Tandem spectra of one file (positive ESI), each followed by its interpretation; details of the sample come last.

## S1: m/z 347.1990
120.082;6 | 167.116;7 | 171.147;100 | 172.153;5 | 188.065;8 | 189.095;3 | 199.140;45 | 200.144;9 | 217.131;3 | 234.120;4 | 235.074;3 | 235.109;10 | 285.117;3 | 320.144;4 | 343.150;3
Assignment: Tentative formulas, best first: C16H31N2O4S+ (score 0.12, explains 76%). It comes off at 3.5 min.

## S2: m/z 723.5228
87.041;5 | 95.089;3 | 139.154;4 | 151.149;3 | 157.120;3 | 255.157;5 = C14H23O4+ | 299.258;9 = C18H35O3+ | 327.289;7 = C20H39O3+ | 551.501;100 = C35H67O4+ | 552.508;34 | 553.374;3 | 553.512;15 | 608.375;3 | 664.462;4 | 687.484;4 | 721.564;4 | 723.532;3
Assignment: Likely formula C38H75O10P ([M+H]+, ion C38H76O10P+). Likely class: Glycerophospholipids. A better scan would help confirm this. It comes off at 9.8 min.

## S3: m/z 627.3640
170.134;6 | 197.133;13 | 217.114;13 | 218.121;6 | 222.121;6 | 240.136;13 = C16H18NO+ | 244.095;6 = C14H14NO3+ | 244.130;100 | 254.149;6 = C12H20N3O3+ | 300.156;6 | 312.187;11 | 318.167;8 | 319.166;8 | 369.201;6 | 387.204;7 | 391.163;9 | 391.220;7 | 411.257;6 | 439.727;6 | 484.246;8 = C26H34N3O6+ | 624.045;9 | 627.364;45 = C29H51N6O9+ (precursor)
Assignment: Ion formula probably C29H51N6O9+. A better scan would help confirm this. It comes off at 2.4 min.
Ranked candidates for C29H50N6O9 [M+H]+: CCC(C)C(NC(=O)C1CCCN1C(=O)C(N)C(C)C)C(=O)NC(C(=O)N1CCCC1C(=O)NC(C(=O)O)C(C)O)C(C)O: 12%; something else: 88%

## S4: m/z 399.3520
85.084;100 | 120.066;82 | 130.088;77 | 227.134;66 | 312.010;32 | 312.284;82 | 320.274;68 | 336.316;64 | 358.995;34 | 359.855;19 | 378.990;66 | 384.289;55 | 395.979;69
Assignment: Ion formula probably C23H47N2O3+. A better scan would help confirm this. It comes off at 6.0 min.

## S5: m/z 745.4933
176.992;6 | 195.002;94 = C3H9NaO6P+ | 195.991;10 | 209.089;9 | 283.025;6 | 299.186;8 | 299.255;7 = C18H35O3+ | 311.121;8 | 327.285;4 = C20H39O3+ | 354.284;6 | 399.104;9 | 400.210;9 | 417.157;4 | 429.229;5 | 436.921;8 | 519.822;8 | 551.496;18 | 555.505;5 | 640.951;4 | 707.005;5 | 742.512;7 | 745.495;100 = C38H75NaO10P+ (precursor)
Assignment: Likely formula C38H75O10P ([M+Na]+, ion C38H75NaO10P+). Likely class: Glycerophospholipids. It comes off at 6.7 min.

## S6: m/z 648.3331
115.087;20 = C5H11N2O+ | 160.032;22 | 162.097;23 | 197.119;19 | 215.137;20 | 217.133;21 = C13H17N2O+ | 229.154;24 = C11H21N2O3+ | 230.117;24 = C14H16NO2+ | 244.122;60 = C5H18N5O6+ | 245.125;67 | 247.136;21 | 261.154;71 = C10H21N4O4+ | 263.134;30 = C9H19N4O5+ | 283.064;23 = C10H11N4O6+ | 289.151;32 | 291.164;19 = C11H23N4O5+ | 297.158;22 = C18H21N2O2+ | 312.169;24 | 360.189;100 | 361.227;19 = C24H29N2O+ | 533.272;30 = C30H37N4O5+ | 648.342;86 = C35H46N5O7+ (precursor)
Assignment: Ion formula probably C35H46N5O7+. A better scan would help confirm this. It comes off at 3.5 min.

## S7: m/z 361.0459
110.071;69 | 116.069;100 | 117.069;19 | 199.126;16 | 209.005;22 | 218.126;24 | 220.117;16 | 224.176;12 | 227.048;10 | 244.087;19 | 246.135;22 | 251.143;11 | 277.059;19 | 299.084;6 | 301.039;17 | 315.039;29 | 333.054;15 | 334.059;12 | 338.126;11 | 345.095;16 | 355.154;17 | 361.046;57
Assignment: Mass differences fit CH2O2 to 315.039. Small ions: 116.069 C5H10NO2+. It comes off at 2.0 min.

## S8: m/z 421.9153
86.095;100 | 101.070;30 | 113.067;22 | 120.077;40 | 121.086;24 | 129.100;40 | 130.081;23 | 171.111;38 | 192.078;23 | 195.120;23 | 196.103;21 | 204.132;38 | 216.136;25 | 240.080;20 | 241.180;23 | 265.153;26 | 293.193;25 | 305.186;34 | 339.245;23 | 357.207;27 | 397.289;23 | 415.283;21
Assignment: Small ions: 101.070 C4H9N2O+, 86.095 C5H12N+. Commonly read as 86.095 (leucine or isoleucine immonium), though other structures fit. It comes off at 3.1 min.

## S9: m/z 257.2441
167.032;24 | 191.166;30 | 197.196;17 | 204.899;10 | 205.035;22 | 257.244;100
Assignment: Ion formula probably C16H33O2+. A better scan would help confirm this. Much of the strong signal is not assigned to this ion. It comes off at 1.9 min.

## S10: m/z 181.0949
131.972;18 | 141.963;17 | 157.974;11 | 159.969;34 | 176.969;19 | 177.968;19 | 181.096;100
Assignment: Ion formula probably C9H13N2O2+. May be an in-source fragment. Much of the strong signal is not assigned to this ion. It comes off at 2.2 min.

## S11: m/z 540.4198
102.091;10 = C5H12NO+ | 123.116;13 = C9H15+ | 222.139;17 | 283.254;13 | 284.270;12 | 298.237;18 = C17H32NO3+ | 300.263;12 | 301.261;3 | 335.207;13 | 340.319;55 = C21H42NO2+ | 341.325;12 | 341.933;3 | 370.410;5 | 453.174;10 | 536.320;5 | 540.426;100 = C31H58NO6+ (precursor)
Assignment: Ion formula probably C31H58NO6+. A better scan would help confirm this. It comes off at 6.8 min.

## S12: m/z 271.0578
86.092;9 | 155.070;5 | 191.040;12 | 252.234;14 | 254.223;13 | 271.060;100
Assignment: Ion formula probably C15H11O5+. A better scan would help confirm this. It comes off at 3.9 min.

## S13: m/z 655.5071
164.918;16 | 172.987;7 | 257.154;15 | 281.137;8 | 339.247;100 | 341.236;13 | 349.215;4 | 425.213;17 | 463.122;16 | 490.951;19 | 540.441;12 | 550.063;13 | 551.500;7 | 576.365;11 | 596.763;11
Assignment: Ion formula probably C36H72NaO8+. A better scan would help confirm this. It comes off at 6.8 min.

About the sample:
Organism or sample type: Staphylococcus aureus
Mass spectrometer: maXis
Material: bacterial isolate extract
Extract: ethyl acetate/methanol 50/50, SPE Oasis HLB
Clinical group: atopic dermatitis
Study: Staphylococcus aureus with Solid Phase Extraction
